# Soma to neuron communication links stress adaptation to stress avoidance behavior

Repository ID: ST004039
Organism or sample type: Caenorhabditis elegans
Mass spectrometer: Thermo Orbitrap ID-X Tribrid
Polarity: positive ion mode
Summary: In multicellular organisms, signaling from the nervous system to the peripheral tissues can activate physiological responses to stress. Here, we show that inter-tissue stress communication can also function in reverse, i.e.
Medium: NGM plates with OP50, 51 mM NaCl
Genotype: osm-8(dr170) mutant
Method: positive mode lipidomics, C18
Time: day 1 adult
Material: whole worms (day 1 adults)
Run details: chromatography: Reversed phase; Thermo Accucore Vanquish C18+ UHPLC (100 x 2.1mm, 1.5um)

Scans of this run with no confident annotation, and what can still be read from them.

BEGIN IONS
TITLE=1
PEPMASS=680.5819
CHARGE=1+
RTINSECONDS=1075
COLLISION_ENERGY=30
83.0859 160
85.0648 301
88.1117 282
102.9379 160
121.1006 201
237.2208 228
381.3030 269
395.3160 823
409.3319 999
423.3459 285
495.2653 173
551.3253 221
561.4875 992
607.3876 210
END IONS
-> Ion formula C41H78NO6+; adduct and structure open. Likely class: Glycerolipids. Estimated probability 0.97.
Annotated peaks: 83.0859: C6H11+; 85.0648: C5H9O+; 121.1006: C9H13+; 237.2208: C16H29O+; 395.3160: C24H43O4+; 423.3459: C26H47O4+; 561.4875: C36H65O4+

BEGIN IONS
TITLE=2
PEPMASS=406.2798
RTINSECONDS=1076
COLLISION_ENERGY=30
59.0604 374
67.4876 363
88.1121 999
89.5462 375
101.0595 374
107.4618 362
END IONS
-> Best ion formula, uncertain: C20H40NO7+. This scan alone may not settle the call. Some main peaks are unassigned, so the spectrum may be mixed. The spectrum may be mixed.

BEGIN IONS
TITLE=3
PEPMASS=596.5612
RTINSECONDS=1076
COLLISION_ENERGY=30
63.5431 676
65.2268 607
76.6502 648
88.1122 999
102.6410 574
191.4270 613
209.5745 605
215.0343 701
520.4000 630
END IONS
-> Best ion formula, uncertain: C37H74NO4+. Some main peaks are unassigned, so the spectrum may be mixed.

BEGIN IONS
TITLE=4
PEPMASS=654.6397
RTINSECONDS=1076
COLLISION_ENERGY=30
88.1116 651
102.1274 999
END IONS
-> Best ion formula, uncertain: C41H84NO4+. Estimated probability 0.69.

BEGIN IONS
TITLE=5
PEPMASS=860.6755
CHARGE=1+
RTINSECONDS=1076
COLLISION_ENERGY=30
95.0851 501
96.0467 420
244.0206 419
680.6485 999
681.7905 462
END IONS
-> Best ion formula, uncertain: C55H90NO6+. This scan alone may not settle the call.

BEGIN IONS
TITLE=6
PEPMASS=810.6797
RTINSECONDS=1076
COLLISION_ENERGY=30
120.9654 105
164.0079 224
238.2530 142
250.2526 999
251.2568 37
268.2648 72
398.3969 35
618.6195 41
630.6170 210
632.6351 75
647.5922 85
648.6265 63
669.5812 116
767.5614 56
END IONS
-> A weak lead: HexCer 42:2;O2, C48H91NO8, [M+H]+. Estimated probability 0.54. The spectrum may be mixed.
Annotated peaks: 238.2530: C16H32N+; 250.2526: C17H32N+; 630.6170: C42H80NO2+; 648.6265: C42H82NO3+

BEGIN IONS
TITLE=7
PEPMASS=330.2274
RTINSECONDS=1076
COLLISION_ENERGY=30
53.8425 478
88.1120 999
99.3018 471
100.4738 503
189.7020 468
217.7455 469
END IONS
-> Best ion formula, uncertain: C17H32NO5+. This scan alone may not settle the call. Some main peaks are unassigned, so the spectrum may be mixed. The spectrum may be mixed.

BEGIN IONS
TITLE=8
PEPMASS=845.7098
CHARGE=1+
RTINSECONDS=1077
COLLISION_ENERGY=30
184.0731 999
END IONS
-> Best ion formula, uncertain: C48H98N2O7P+. Estimated probability 0.71.
Annotated peaks: 184.0731: C5H15NO4P+

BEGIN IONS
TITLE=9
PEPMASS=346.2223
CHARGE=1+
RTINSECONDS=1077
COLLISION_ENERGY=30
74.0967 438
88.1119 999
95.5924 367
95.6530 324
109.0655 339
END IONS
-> Ion formula C17H32NO6+; adduct and structure open. This scan alone may not settle the call. Estimated probability 0.91.
Annotated peaks: 74.0967: C4H12N+; 88.1119: C5H14N+; 109.0655: C7H9O+

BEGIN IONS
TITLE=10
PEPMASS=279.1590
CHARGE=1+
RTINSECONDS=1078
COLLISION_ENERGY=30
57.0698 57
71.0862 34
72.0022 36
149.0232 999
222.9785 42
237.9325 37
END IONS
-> [M+H]+ of C16H22O4; a weak lead is Diisobutyl phthalate, CC(C)COC(=O)c1ccccc1C(=O)OCC(C)C or something close to it. Estimated probability 0.52.
Structure candidates for C16H22O4 [M+H]+, most likely first: Diisobutyl phthalate, CC(C)COC(=O)c1ccccc1C(=O)OCC(C)C 0.45; Dibutyl phthalate, CCCCOC(=O)c1ccccc1C(=O)OCCCC 0.09; MEHP, CCCCC(CC)COC(=O)c1ccccc1C(=O)O 0.08; Octyl hydrogen phthalate, CCCCCCCCOC(=O)c1ccccc1C(=O)O 0.05; something else 0.33
Annotated peaks: 57.0698: C4H9+; 149.0232: C8H5O3+

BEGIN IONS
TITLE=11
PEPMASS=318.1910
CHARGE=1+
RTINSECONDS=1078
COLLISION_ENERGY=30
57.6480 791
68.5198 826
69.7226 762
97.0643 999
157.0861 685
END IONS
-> Best ion formula, uncertain: C15H28NO6+. This scan alone may not settle the call. Some main peaks are unassigned, so the spectrum may be mixed.

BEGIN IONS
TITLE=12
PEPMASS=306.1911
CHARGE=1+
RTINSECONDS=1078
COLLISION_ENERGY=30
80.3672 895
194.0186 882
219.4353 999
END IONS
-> Best ion formula, uncertain: C14H28NO6+. This ion alone may not settle the call. Some main peaks are unassigned, so the spectrum may be mixed.

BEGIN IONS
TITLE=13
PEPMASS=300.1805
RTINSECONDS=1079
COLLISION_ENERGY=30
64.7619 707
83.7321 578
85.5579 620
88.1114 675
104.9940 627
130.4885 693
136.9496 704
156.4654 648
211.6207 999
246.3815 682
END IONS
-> Best ion formula, uncertain: C15H26NO5+. This scan alone may not settle the call. Some main peaks are unassigned, so the spectrum may be mixed.

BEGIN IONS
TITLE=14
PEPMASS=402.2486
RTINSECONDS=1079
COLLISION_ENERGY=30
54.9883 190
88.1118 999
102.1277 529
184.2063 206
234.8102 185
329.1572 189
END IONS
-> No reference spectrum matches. Formula candidates: C20H36NO7+ (50% of fragment height). Small ions: 102.1277 C6H16N+, 88.1118 C5H14N+. The spectrum may be mixed.

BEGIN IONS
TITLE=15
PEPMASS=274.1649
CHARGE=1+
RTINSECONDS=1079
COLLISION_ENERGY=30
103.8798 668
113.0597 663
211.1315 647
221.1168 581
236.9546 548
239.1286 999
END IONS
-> Ion formula C13H24NO5+; adduct and structure open. This scan alone may not settle the call. The spectrum may be mixed.

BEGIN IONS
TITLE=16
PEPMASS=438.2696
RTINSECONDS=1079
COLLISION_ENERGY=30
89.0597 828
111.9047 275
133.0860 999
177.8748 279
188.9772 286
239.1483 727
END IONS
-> Best ion formula, uncertain: C20H40NO9+. The call may need more than this one scan. Estimated probability 0.76. The spectrum may be mixed.
Annotated peaks: 89.0597: C4H9O2+; 133.0860: C6H13O3+; 239.1483: C10H23O6+

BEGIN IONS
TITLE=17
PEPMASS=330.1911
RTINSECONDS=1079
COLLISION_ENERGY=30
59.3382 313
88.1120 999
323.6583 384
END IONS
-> Best ion formula, uncertain: C16H28NO6+. This scan alone may not settle the call. Estimated probability 0.83. The spectrum may be mixed.
Annotated peaks: 88.1120: C5H14N+

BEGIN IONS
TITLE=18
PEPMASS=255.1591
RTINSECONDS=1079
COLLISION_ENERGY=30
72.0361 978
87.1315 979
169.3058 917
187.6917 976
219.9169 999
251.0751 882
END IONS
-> Best ion formula, uncertain: C14H23O4+. This scan alone may not settle the call. Some main peaks are unassigned, so the spectrum may be mixed. The spectrum may be mixed.

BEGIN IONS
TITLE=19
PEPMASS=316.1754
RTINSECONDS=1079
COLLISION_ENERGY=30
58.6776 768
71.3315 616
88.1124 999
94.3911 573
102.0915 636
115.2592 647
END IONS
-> Best ion formula, uncertain: C15H26NO6+. Some main peaks are unassigned, so the spectrum may be mixed. The spectrum may be mixed.

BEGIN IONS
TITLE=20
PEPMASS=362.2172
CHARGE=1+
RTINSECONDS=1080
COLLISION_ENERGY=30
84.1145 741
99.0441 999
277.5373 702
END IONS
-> Best ion formula, uncertain: C17H32NO7+. This scan alone may not settle the call. Some main peaks are unassigned, so the spectrum may be mixed.

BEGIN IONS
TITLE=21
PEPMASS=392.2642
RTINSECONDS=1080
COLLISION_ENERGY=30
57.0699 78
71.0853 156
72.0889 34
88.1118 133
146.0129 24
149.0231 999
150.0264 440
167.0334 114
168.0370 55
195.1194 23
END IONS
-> Best ion formula, uncertain: C19H38NO7+. This ion alone may not settle the call. Estimated probability 0.83. The spectrum may be mixed.
Annotated peaks: 57.0699: C4H9+; 71.0853: C5H11+; 88.1118: C5H14N+; 149.0231: C8H5O3+; 167.0334: C8H7O4+

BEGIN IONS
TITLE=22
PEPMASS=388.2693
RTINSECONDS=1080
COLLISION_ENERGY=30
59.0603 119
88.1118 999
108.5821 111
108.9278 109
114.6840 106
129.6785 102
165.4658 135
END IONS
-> Best ion formula, uncertain: C20H38NO6+. This scan alone may not settle the call. Estimated probability 0.88. The spectrum may be mixed.
Annotated peaks: 88.1118: C5H14N+

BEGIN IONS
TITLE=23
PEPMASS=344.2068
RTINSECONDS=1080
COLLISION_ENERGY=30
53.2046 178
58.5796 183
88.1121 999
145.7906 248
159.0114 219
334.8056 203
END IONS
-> Best ion formula, uncertain: C17H30NO6+. This ion alone may not settle the call. Some main peaks are unassigned, so the spectrum may be mixed. The spectrum may be mixed.

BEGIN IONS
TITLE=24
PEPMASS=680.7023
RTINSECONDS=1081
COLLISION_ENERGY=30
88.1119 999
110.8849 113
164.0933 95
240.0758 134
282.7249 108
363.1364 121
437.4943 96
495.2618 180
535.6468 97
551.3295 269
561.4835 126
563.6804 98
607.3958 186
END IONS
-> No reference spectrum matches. Formula candidates: C43H90N3O2+ (38% of fragment height). Small ions: 88.1119 C5H14N+. The spectrum may be mixed.

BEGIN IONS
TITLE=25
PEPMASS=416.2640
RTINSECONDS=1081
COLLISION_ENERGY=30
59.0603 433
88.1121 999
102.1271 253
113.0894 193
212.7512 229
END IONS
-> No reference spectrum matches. Formula: undetermined. Small ions: 102.1271 C6H16N+, 88.1121 C5H14N+, 59.0603 C2H7N2+. The spectrum may be mixed.

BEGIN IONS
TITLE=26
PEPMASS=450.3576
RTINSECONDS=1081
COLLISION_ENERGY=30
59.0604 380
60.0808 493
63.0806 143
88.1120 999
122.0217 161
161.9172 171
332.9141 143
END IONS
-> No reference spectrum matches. Formula: undetermined. Small ions: 88.1120 C5H14N+, 60.0808 C3H10N+, 59.0604 C2H7N2+. The spectrum may be mixed.

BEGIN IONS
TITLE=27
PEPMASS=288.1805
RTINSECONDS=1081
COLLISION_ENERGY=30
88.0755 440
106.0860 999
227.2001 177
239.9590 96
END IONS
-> Best ion formula, uncertain: C14H26NO5+. This scan alone may not settle the call. Estimated probability 0.89. The spectrum may be mixed.
Annotated peaks: 88.0755: C4H10NO+; 106.0860: C4H12NO2+

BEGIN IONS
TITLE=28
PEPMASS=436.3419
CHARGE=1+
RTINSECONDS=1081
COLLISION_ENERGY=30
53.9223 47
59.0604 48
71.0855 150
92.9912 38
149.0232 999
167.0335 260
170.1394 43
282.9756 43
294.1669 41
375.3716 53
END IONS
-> C26H46NO4+; most likely C26H42O4 as [M+NH4]+. No structure assigned. Likely class: Benzene and substituted derivatives. Estimated probability 0.92.
Structure candidates for C26H42O4 [M+NH4]+, most likely first: Dinonyl phthalate, CCCCCCCCCOC(=O)c1ccccc1C(=O)OCCCCCCCCC 0.11; Octyl decyl phthalate, CCCCCCCCCCOC(=O)c1ccccc1C(=O)OCCCCCCCC 0.05; 1-O-heptyl 2-O-undecyl benzene-1,2-dicarboxylate, CCCCCCCCCCCOC(=O)c1ccccc1C(=O)OCCCCCCC 0.04; bis(2-ethylheptyl) benzene-1,2-dicarboxylate, CCCCCC(CC)COC(=O)c1ccccc1C(=O)OCC(CC)CCCCC 0.03; something else 0.77
Annotated peaks: 71.0855: C5H11+; 149.0232: C8H5O3+; 167.0335: C8H7O4+

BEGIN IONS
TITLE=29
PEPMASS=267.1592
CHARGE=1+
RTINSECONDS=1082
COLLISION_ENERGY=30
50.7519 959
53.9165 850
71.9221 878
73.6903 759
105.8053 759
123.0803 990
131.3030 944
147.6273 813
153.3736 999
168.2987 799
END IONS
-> Best ion formula, uncertain: C15H23O4+. Some main peaks are unassigned, so the spectrum may be mixed. The spectrum may be mixed.
